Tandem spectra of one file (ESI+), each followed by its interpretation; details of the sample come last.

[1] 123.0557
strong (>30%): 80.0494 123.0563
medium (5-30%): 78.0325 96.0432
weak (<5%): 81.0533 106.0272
Tentative composition C6H7N2O+. The call may need more than this one scan. Eluted at 2.1 min.
Structure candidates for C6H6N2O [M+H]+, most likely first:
Nicotinamide, NC(=O)c1cccnc1: 0.20
Isonicotinamide, NC(=O)c1ccncc1: 0.05
none of these: 0.75
Fragment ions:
80.0494 = C5H6N+ loss of HNCO
123.0563 = C6H7N2O+ (precursor)

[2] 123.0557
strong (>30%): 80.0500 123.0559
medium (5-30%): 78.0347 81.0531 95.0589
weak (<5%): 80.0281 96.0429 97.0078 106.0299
[M+H]+ of C6H6N2O, probably Nicotinamide, NC(=O)c1cccnc1. Class: Pyridines and derivatives. Eluted at 2.2 min.
Structure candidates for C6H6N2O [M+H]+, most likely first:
Nicotinamide, NC(=O)c1cccnc1: 0.89
none of these: 0.11
Fragment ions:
78.0347 = C5H4N+ loss of CH3NO
80.0500 = C5H6N+ loss of HNCO
106.0299 = C6H4NO+ loss of NH3
123.0559 = C6H7N2O+ (precursor)

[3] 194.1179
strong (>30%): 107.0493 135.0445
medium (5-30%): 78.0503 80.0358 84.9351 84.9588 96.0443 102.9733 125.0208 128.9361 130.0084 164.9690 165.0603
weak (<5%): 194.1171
Composition C11H16NO2+; not identified further. A better scan would help confirm this. Eluted at 2.2 min.
Fragment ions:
96.0443 = C5H6NO+ loss of C6H10O
107.0493 = C7H7O+ loss of C4H9NO
135.0445 = C8H7O2+ loss of C3H9N
194.1171 = C11H16NO2+ (precursor)

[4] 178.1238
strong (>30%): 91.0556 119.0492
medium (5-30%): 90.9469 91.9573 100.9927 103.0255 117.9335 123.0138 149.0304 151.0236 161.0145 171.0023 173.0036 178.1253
Composition C11H16NO+; not identified further. A better scan would help confirm this. Eluted at 2.2 min.

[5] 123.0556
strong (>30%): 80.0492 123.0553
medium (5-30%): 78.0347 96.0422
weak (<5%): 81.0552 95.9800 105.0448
[M+H]+ of C6H6N2O, probably Nicotinamide, NC(=O)c1cccnc1. Class: Pyridines and derivatives. Eluted at 2.2 min.
Structure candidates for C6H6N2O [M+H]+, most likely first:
Nicotinamide, NC(=O)c1cccnc1: 0.90
none of these: 0.10
Fragment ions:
78.0347 = C5H4N+ loss of CH3NO
80.0492 = C5H6N+ loss of HNCO
123.0553 = C6H7N2O+ (precursor)

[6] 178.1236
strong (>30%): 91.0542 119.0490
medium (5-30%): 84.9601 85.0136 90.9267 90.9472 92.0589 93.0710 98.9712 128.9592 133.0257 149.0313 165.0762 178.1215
Composition C11H16NO+; not identified further. A better scan would help confirm this. Eluted at 2.2 min.
Structure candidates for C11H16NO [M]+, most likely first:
(2-formylphenyl)methyl-trimethylazanium, C[N+](C)(C)Cc1ccccc1C=O: 0.34
(4-formylphenyl)methyl-trimethylazanium, C[N+](C)(C)Cc1ccc(C=O)cc1: 0.22
trimethyl-(2-oxo-1-phenylethyl)azanium, C[N+](C)(C)C(C=O)c1ccccc1: 0.05
trimethyl(phenacyl)azanium, C[N+](C)(C)CC(=O)c1ccccc1: 0.04
none of these: 0.35
Fragment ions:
91.0542 = C7H7+ loss of C4H9NO
93.0710 = C7H9+ loss of C4H7NO
119.0490 = C8H7O+ loss of C3H9N
178.1215 = C11H16NO+ (precursor)

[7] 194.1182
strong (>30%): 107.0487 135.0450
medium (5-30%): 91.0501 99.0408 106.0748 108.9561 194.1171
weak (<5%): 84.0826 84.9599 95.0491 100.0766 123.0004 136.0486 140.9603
Composition C11H16NO2+; not identified further. A better scan would help confirm this. Eluted at 2.3 min.
Fragment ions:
95.0491 = C6H7O+ loss of C5H9NO
100.0766 = C5H10NO+ loss of C6H6O
107.0487 = C7H7O+ loss of C4H9NO
135.0450 = C8H7O2+ loss of C3H9N
194.1171 = C11H16NO2+ (precursor)

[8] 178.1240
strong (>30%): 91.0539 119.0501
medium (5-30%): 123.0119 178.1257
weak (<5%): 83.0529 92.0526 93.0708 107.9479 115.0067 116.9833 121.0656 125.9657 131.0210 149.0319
Tentative composition C11H16NO+. A better scan would help confirm this. Eluted at 2.3 min.
Structure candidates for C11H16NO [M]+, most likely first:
(2-formylphenyl)methyl-trimethylazanium, C[N+](C)(C)Cc1ccccc1C=O: 0.31
(4-formylphenyl)methyl-trimethylazanium, C[N+](C)(C)Cc1ccc(C=O)cc1: 0.20
trimethyl-(2-oxo-1-phenylethyl)azanium, C[N+](C)(C)C(C=O)c1ccccc1: 0.04
trimethyl(phenacyl)azanium, C[N+](C)(C)CC(=O)c1ccccc1: 0.04
none of these: 0.41
Fragment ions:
91.0539 = C7H7+ loss of C4H9NO
119.0501 = C8H7O+ loss of C3H9N

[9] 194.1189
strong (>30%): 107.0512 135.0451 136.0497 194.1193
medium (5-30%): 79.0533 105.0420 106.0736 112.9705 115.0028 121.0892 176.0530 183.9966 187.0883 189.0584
Composition C11H16NO2+; not identified further. A better scan would help confirm this. Some main peaks are unassigned, so the spectrum may be mixed. Eluted at 2.3 min.

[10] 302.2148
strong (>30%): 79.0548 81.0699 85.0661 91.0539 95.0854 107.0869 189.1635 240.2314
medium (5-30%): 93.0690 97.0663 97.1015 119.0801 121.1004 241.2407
By mass alone: 97.1015 C7H13+, 95.0854 C7H11+, 91.0539 C7H7+, 81.0699 C6H9+, 79.0548 C6H7+. Candidate ion formulas, none certain: C16H32NO2S+ 0.37. Eluted at 2.7 min.

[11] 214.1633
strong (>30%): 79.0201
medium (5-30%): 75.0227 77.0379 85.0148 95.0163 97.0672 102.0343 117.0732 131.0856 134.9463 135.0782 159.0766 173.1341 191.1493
Unassigned. Eluted at 2.7 min.

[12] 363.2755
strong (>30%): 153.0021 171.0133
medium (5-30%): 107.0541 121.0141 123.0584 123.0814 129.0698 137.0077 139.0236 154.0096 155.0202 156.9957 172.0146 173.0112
By mass alone: 129.0698 C10H9+, 123.0814 C8H11O+. Eluted at 2.7 min.

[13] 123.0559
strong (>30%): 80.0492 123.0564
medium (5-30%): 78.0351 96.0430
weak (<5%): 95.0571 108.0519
C6H7N2O+; most likely C6H6N2O as [M+H]+. No structure assigned. Eluted at 2.7 min.
Structure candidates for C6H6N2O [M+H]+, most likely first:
Nicotinamide, NC(=O)c1cccnc1: 0.16
Isonicotinamide, NC(=O)c1ccncc1: 0.09
none of these: 0.75
Fragment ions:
80.0492 = C5H6N+ loss of HNCO
123.0564 = C6H7N2O+ (precursor)

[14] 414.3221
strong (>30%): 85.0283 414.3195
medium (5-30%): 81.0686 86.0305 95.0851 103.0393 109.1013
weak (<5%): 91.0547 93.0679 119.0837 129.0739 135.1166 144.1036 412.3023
Tentative composition C23H44NO5+. Eluted at 2.7 min.
Fragment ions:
85.0283 = C4H5O2+
95.0851 = C7H11+
103.0393 = C4H7O3+
109.1013 = C8H13+
135.1166 = C10H15+
414.3195 = C23H44NO5+ (precursor)

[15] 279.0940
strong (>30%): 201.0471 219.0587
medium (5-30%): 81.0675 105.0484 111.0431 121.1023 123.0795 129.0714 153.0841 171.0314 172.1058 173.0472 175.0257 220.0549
Composition C18H16OP+; not identified further. Some main peaks are unassigned, so the spectrum may be mixed. Eluted at 2.7 min.

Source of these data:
MS platform: maXis
Preparation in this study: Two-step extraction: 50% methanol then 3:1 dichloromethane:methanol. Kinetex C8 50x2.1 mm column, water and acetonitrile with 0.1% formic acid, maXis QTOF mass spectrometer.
This injection: run type: pooled QC
Study: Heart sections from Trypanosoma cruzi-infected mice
